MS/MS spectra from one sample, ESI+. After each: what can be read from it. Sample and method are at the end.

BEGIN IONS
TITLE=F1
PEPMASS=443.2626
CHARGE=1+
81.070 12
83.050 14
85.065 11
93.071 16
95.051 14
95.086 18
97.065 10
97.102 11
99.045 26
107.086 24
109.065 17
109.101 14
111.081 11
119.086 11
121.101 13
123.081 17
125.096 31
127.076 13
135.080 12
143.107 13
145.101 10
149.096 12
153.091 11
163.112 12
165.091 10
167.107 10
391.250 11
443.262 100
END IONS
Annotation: Fragments with one fitting formula: 163.112 C11H15O+, 145.101 C11H13+, 143.107 C8H15O2+, 127.076 C7H11O2+, 119.086 C9H11+, 111.081 C7H11O+, 109.101 C8H13+, 109.065 C7H9O+, 107.086 C8H11+, 99.045 C5H7O2+, 97.102 C7H13+, 97.065 C6H9O+, 95.086 C7H11+, 85.065 C5H9O+, 83.050 C5H7O+, 81.070 C6H9+. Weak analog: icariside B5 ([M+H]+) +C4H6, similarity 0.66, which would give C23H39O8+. Retention time: 233 s.

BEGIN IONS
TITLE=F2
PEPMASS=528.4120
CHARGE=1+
81.070 7 C6H9+
93.070 8 C7H9+
95.050 8 C6H7O+
95.086 8 C7H11+
97.065 7 C6H9O+
99.044 17 C5H7O2+
99.081 8 C6H11O+
107.086 10 C8H11+
109.065 9 C7H9O+
109.101 8 C8H13+
111.081 7 C7H11O+
115.076 17 C6H11O2+
117.091 100 C6H13O2+
118.095 7
121.101 7
123.081 9
125.096 16
127.075 8 C7H11O2+
133.101 6
143.107 9 C8H15O2+
149.096 7
153.091 8 C9H13O2+
175.133 52 C9H19O3+
176.136 6
183.102 6 C10H15O3+
233.174 22 C12H25O4+
447.346 7
483.353 10 C24H51O9+ (loss of C2H7N)
END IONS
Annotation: Likely formula C26H54O9 ([M+NH4]+, ion C26H58NO9+). Class: Organooxygen compounds. This scan alone may not settle the call. Retention time: 234 s.
Chance of each structure for C26H54O9 [M+NH4]+: 19% CCOCC(C)OCC(C)OCC(C)OCC(C)OCC(C)OCC(C)OCC(C)OCC(C)O; 12% CCOC(C)COC(C)COC(C)COC(C)COC(C)COC(C)COC(C)COC(C)CO; 69% something else

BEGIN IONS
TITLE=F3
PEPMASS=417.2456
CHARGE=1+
81.069 3 C6H9+
93.070 4 C7H9+
95.050 3 C6H7O+
95.086 4 C7H11+
99.044 5 C5H7O2+
107.050 3 C7H7O+
107.086 4 C8H11+
109.065 3 C7H9O+
109.102 3 C8H13+
111.081 4 C7H11O+
123.081 4
125.096 5
127.075 3 C7H11O2+
135.080 3
163.075 3 C10H11O2+
167.070 51 C9H11O3+
168.074 6
173.060 9 C11H9O2+
181.049 26 C9H9O4+
191.070 13 C11H11O3+
205.086 3 C12H13O3+
233.080 5
235.096 3
313.198 5 C15H30NaO5+
371.240 18 C18H36NaO6+ (loss of CH2O2)
372.244 4
387.143 4
417.246 100 precursor
END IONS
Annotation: Likely formula C19H38O8 ([M+Na]+, ion C19H38NaO8+). Another ion of the same compound would help confirm this. Retention time: 234 s.

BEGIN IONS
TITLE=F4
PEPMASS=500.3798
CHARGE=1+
97.065 2
99.081 6 C6H11O+
101.097 4 C6H13O+
115.076 15 C6H11O2+
117.091 100 C6H13O2+
118.094 7
157.122 3
175.133 45 C9H19O3+
176.136 6
233.175 18 C12H25O4+
234.178 3
291.217 4
447.347 2
483.353 6 C24H51O9+ (loss of NH3)
END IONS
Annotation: Likely PPG (8), CC(O)COC(C)COC(C)COC(C)COC(C)COC(C)COC(C)COC(C)CO (C24H50O9, [M+NH4]+). Class: Organooxygen compounds. Retention time: 235 s.
Chance of each structure for C24H50O9 [M+NH4]+: 77% PPG (8), CC(O)COC(C)COC(C)COC(C)COC(C)COC(C)COC(C)COC(C)CO; 5% OCCCOCCCOCCCOCCCOCCCOCCCOCCCOCCCO; 4% CC(O)COC(C)COC(C)COC(C)COCC(C)OCC(C)OCC(C)OCC(C)O; 14% something else

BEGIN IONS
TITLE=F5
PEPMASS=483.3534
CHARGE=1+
81.071 4
93.070 2
95.086 2
97.065 4 C6H9O+
99.045 4 C5H7O2+
99.081 8 C6H11O+
101.096 4 C6H13O+
107.086 3
109.065 3
109.101 2
113.060 2
115.076 17 C6H11O2+
117.091 100 C6H13O2+
118.095 8
123.042 2
123.081 3
125.096 4
157.122 3
175.133 34 C9H19O3+
176.136 4
233.174 8 C12H25O4+
447.347 5
END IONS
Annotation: [M+H]+ of C24H50O9; probably PPG (8), CC(O)COC(C)COC(C)COC(C)COC(C)COC(C)COC(C)COC(C)CO or a near isomer. Class: Organooxygen compounds. Retention time: 235 s.
Chance of each structure for C24H50O9 [M+H]+: 32% PPG (8), CC(O)COC(C)COC(C)COC(C)COC(C)COC(C)COC(C)COC(C)CO; 6% CC(O)COC(C)COC(C)COC(C)COCC(C)OCC(C)OCC(C)OCC(C)O; 62% something else

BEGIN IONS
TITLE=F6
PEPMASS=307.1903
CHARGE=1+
81.071 13
93.070 13 C7H9+
95.086 19 C7H11+
99.044 43 C5H7O2+
99.081 18 C6H11O+
105.070 11 C8H9+
107.086 17 C8H11+
109.065 15 C7H9O+
119.086 12 C9H11+
123.081 19
125.096 18
133.103 11
135.080 13
141.093 13
145.101 11 C11H13+
148.076 22
149.023 14 C8H5O3+
149.098 14
150.093 13
151.112 11 C10H15O+
161.096 11 C11H13O+
163.112 11 C11H15O+
248.164 100
249.168 12
266.175 16
289.184 13
291.200 20
307.194 20
END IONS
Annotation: Ion formula probably C18H27O4+. Retention time: 236 s.

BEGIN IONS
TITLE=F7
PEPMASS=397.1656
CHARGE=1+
81.070 17 C6H9+
87.045 13 C4H7O2+
93.070 14 C7H9+
95.050 11 C6H7O+
95.086 20 C7H11+
99.045 18 C5H7O2+
107.086 20 C8H11+
109.102 22 C8H13+
123.044 73 C7H7O2+
123.081 13
125.098 19
127.112 25 C8H15O+
135.081 11
147.044 31 C9H7O2+
149.023 19 C8H5O3+
149.096 13
165.055 27 C9H9O3+
175.039 100 C10H7O3+
176.045 12
177.055 28 C10H9O3+
189.055 17 C11H9O3+
205.050 18 C11H9O4+
209.120 21
217.050 11 C12H9O4+
245.117 99 C15H17O3+
246.121 17
327.086 49 C18H15O6+ (loss of C5H10)
397.165 64 precursor
END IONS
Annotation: Ion formula probably C23H25O6+. Retention time: 236 s.

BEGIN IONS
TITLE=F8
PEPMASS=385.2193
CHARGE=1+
81.070 22 C6H9+
83.086 22 C6H11+
93.070 20 C7H9+
95.050 15 C6H7O+
95.086 100 C7H11+
97.065 26 C6H9O+
97.102 43 C7H13+
99.045 26 C5H7O2+
107.086 28 C8H11+
109.066 12
109.101 26 C8H13+
111.081 19 C7H11O+
119.087 13
121.103 11
123.081 19
125.096 71
133.101 11
135.080 20
137.060 27 C8H9O2+
141.091 11 C8H13O2+
149.023 12 C8H5O3+
153.091 14 C9H13O2+
163.112 12 C11H15O+
167.070 20 C9H11O3+
189.112 36 C9H17O4+
227.128 23 C12H19O4+
337.107 15
385.222 43 precursor
END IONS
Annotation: Ion formula probably C18H34NaO7+. Another ion of the same compound would help confirm this. Retention time: 237 s.

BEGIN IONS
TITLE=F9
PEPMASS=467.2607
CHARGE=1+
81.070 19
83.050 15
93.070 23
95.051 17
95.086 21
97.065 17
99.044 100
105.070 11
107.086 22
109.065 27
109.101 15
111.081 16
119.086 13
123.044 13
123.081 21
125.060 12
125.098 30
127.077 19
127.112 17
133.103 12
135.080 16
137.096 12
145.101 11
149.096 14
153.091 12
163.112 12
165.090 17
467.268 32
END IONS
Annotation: Fragments with one fitting formula: 163.112 C11H15O+, 145.101 C11H13+, 137.096 C9H13O+, 127.112 C8H15O+, 125.060 C7H9O2+, 123.044 C7H7O2+, 119.086 C9H11+, 111.081 C7H11O+, 109.101 C8H13+, 109.065 C7H9O+, 107.086 C8H11+, 105.070 C8H9+, 99.044 C5H7O2+, 97.065 C6H9O+, 95.086 C7H11+, 93.070 C7H9+, 83.050 C5H7O+, 81.070 C6H9+. Retention time: 237 s.

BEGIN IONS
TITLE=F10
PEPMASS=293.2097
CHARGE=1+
81.070 26 C6H9+
83.086 18 C6H11+
85.065 17 C5H9O+
93.070 26 C7H9+
95.086 31 C7H11+
99.044 35 C5H7O2+
99.081 27 C6H11O+
105.070 22 C8H9+
107.086 36 C8H11+
109.065 25 C7H9O+
109.102 80 C8H13+
111.081 18 C7H11O+
111.117 17 C8H15+
119.086 23 C9H11+
121.101 24
123.081 27
125.060 18 C7H9O2+
125.096 20
127.112 100 C8H15O+
133.101 25
147.117 25 C11H15+
149.023 99
149.096 22
155.107 17 C9H15O2+
159.117 20 C12H15+
209.117 17 C12H17O3+ (loss of C6H12)
275.200 20 C18H27O2+ (loss of H2O)
293.210 17 precursor
END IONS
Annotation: Likely formula C18H28O3 ([M+H]+, ion C18H29O3+). Retention time: 238 s.

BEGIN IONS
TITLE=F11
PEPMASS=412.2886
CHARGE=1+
81.070 23 C6H9+
85.065 15 C5H9O+
87.045 100 C4H7O2+
93.070 23 C7H9+
95.050 20 C6H7O+
95.086 28 C7H11+
97.065 14 C6H9O+
99.045 35 C5H7O2+
99.081 19 C6H11O+
107.086 29 C8H11+
109.065 21 C7H9O+
109.102 25 C8H13+
113.061 16
115.077 15
117.091 16 C6H13O2+
119.086 17 C9H11+
121.101 15
123.081 27
125.096 38
127.077 14
127.112 31 C8H15O+
133.101 18
135.081 17
137.096 14 C9H13O+
149.023 23 C8H5O3+
149.060 18 C9H9O2+
149.096 16
151.112 15 C10H15O+
END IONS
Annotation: Ion formula probably C19H42NO8+. This scan alone may not settle the call. Retention time: 239 s.

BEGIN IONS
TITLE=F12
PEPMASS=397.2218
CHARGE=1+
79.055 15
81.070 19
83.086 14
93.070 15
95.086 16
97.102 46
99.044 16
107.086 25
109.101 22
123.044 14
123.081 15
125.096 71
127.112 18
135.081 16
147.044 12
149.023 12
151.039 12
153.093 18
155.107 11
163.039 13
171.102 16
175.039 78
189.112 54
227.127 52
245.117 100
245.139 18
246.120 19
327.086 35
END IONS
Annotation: Candidate ion formulas, none certain: C21H33O7+ (score 0.51, explains 78%). The first would be C21H32O7 as [M+H]+. Under C21H33O7+: main product ions: 245.139 C12H21O5+, 227.127 C12H19O4+, 189.112 C9H17O4+, 175.039 C10H7O3+, 171.102 C9H15O3+, 163.039 C9H7O3+, 155.107 C9H15O2+, 151.039 C8H7O3+, 149.023 C8H5O3+, 147.044 C9H7O2+, 127.112 C8H15O+, 123.044 C7H7O2+, 109.101 C8H13+, 107.086 C8H11+, 99.044 C5H7O2+, 97.102 C7H13+, 95.086 C7H11+, 93.070 C7H9+, 83.086 C6H11+, 81.070 C6H9+, 79.055 C6H7+. Retention time: 240 s.

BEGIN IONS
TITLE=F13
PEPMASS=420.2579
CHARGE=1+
81.071 16 C6H9+
83.086 17 C6H11+
93.070 13 C7H9+
95.050 11 C6H7O+
95.086 81 C7H11+
97.065 14 C6H9O+
97.102 30 C7H13+
107.086 18 C8H11+
109.065 12 C7H9O+
109.101 26 C8H13+
111.081 16 C7H11O+
123.081 11
125.096 58
135.081 13
141.091 20 C8H13O2+
159.103 17
175.098 11
189.112 54 C9H17O4+
213.112 20 C11H17O4+
215.128 61 C11H19O4+
227.128 100 C12H19O4+
228.131 18
229.143 16 C12H21O4+
231.122 14 C11H19O5+
245.138 67 C12H21O5+
363.214 19
385.222 86 C20H33O7+ (loss of H2O + NH3)
386.225 23
END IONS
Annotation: Ion formula probably C20H38NO8+. Retention time: 241 s.

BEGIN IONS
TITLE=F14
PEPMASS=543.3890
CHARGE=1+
81.070 19 C6H9+
93.070 19 C7H9+
95.050 17 C6H7O+
95.086 23 C7H11+
97.065 26 C6H9O+
99.044 29 C5H7O2+
102.055 60
107.086 32 C8H11+
109.065 22 C7H9O+
109.102 21 C8H13+
115.076 25 C6H11O2+
117.091 100 C6H13O2+
119.086 15 C9H11+
123.081 21
125.096 42
127.076 16 C7H11O2+
127.112 21 C8H15O+
133.103 15
135.080 15
141.091 16 C8H13O2+
143.107 23 C8H15O2+
149.096 22
153.091 19 C9H13O2+
155.107 19 C9H15O2+
163.112 17 C11H15O+
175.133 51 C9H19O3+
233.174 18 C12H25O4+
483.353 21
END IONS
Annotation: Ion formula probably C30H55O8+. Retention time: 242 s.

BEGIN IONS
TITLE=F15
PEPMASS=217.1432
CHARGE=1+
79.055 9 C6H7+
81.070 6 C6H9+
83.086 21 C6H11+
91.055 2
93.070 10 C7H9+
95.086 2
97.102 78 C7H13+
98.105 7
107.086 37 C8H11+
108.089 4
109.101 4
111.081 3
117.070 3
125.096 100
126.100 11
135.080 27
136.084 3
143.107 5 C8H15O2+ (loss of C3H6O2)
153.091 23 C9H13O2+ (loss of C2H8O2)
154.094 3
159.117 3
171.102 7 C9H15O3+ (loss of C2H6O)
171.138 10 C10H19O2+ (loss of CH2O2)
189.112 6 C9H17O4+ (loss of C2H4)
201.091 3
217.143 38 precursor
END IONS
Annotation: Tentatively azelaic acid monoethyl ester, CCOC(=O)CCCCCCCC(=O)O (C11H20O4, [M+H]+). Retention time: 242 s.
Chance of each structure for C11H20O4 [M+H]+: 55% azelaic acid monoethyl ester, CCOC(=O)CCCCCCCC(=O)O; 3% Undecanedioic acid, O=C(O)CCCCCCCCCC(=O)O; 42% something else

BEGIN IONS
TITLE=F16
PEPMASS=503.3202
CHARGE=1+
81.071 1
83.050 1 C5H7O+
93.071 1
95.050 1 C6H7O+
95.087 1
97.065 1 C6H9O+
97.102 1 C7H13+
99.044 2 C5H7O2+
105.070 1 C8H9+
107.086 2 C8H11+
109.065 1 C7H9O+
109.102 1 C8H13+
111.081 1 C7H11O+
119.086 1 C9H11+
121.101 1
123.081 1
125.096 2
127.112 1 C8H15O+
133.101 1
135.080 1
143.109 1
145.101 1 C11H13+
149.096 1
151.114 1
153.091 1 C9H13O2+
163.112 1 C11H15O+
227.131 1
503.319 100 precursor
END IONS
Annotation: Ion formula probably C24H48NaO9+. Another ion of the same compound would help confirm this. Retention time: 242 s.

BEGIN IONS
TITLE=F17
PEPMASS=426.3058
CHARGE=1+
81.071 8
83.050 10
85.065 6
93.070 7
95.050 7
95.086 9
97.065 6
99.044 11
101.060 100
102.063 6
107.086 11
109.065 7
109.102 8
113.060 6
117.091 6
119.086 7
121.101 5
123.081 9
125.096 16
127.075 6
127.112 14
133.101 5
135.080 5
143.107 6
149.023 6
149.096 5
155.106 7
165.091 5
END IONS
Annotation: Candidate ion formulas, none certain: C20H44NO8+ (score 0.62, explains 96%). The first would be C20H40O8 as [M+NH4]+. Under C20H44NO8+: main product ions: 165.091 C10H13O2+, 155.106 C9H15O2+, 149.023 C8H5O3+, 143.107 C8H15O2+, 127.112 C8H15O+, 127.075 C7H11O2+, 119.086 C9H11+, 117.091 C6H13O2+, 113.060 C6H9O2+, 109.102 C8H13+, 109.065 C7H9O+, 107.086 C8H11+, 101.060 C5H9O2+, 99.044 C5H7O2+, 97.065 C6H9O+, 95.086 C7H11+, 95.050 C6H7O+, 93.070 C7H9+, 85.065 C5H9O+, 83.050 C5H7O+, 81.071 C6H9+. Retention time: 243 s.

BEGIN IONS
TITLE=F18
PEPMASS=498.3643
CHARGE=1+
81.070 2
87.045 2
87.081 2
93.070 2
95.049 2
95.086 2
97.065 21 C6H9O+
99.044 4
99.081 4 C6H11O+
101.096 3
107.086 2
109.065 2
111.081 2
115.076 100 C6H11O2+
116.079 7
117.091 42 C6H13O2+
118.095 2
123.081 2
125.096 3
137.060 2
149.096 2
155.107 2
173.117 5 C9H17O3+
175.133 19 C9H19O3+
233.174 7 C12H25O4+
447.347 3
END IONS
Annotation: Likely formula C24H48O9 ([M+NH4]+, ion C24H52NO9+). Retention time: 243 s.

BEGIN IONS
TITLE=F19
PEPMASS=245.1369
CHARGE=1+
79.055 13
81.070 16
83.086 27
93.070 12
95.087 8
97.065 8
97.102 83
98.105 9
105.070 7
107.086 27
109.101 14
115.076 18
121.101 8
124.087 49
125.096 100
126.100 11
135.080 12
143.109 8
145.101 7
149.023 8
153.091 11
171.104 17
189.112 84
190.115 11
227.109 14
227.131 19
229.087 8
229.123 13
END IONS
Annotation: Fragments with one fitting formula: 145.101 C11H13+, 124.087 C6H10N3+, 115.076 C6H11O2+, 109.101 C8H13+, 107.086 C8H11+, 105.070 C8H9+, 97.102 C7H13+, 97.065 C6H9O+, 93.070 C7H9+, 83.086 C6H11+, 81.070 C6H9+, 79.055 C6H7+. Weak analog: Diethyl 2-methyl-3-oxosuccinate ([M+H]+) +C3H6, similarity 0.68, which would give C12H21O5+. Retention time: 244 s.

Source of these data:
Listed for the study as a whole: Homo sapiens, environmental samples
Mass spectrometer: Orbitrap (Q-Exactive)
Study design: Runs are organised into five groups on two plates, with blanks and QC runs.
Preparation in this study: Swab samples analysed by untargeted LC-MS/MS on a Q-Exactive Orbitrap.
Material: swab
